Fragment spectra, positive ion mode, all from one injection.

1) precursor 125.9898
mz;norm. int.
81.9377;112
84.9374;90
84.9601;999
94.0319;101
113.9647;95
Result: Likely inorganic or metal-containing ion. tR 4.1 min.

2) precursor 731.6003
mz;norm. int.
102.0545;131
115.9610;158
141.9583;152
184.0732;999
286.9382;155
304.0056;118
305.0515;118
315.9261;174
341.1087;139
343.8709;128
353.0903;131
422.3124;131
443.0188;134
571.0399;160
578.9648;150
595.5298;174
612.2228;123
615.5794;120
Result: Fragments with one fitting formula: 102.0545 C4H8NO2+. tR 5.8 min.

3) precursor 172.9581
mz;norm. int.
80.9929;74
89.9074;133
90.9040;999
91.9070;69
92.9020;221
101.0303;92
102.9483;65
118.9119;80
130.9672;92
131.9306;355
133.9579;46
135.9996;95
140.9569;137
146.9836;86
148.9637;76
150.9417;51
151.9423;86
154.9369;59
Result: Likely inorganic or metal-containing ion. tR 5.9 min.

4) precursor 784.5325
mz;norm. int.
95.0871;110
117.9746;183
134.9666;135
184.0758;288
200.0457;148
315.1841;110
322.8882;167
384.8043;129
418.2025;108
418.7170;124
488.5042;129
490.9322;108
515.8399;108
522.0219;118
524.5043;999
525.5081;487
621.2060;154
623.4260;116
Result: Tentative composition C39H79NO12P+. tR 6.2 min.

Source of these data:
Mass spectrometer: maXis
Study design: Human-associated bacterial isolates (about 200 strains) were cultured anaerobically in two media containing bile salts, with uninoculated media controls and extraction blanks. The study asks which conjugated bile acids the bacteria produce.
Sample metadata: run type: blank; method: polar C18 reverse phase, positive ESI, maXis Q-ToF
Title: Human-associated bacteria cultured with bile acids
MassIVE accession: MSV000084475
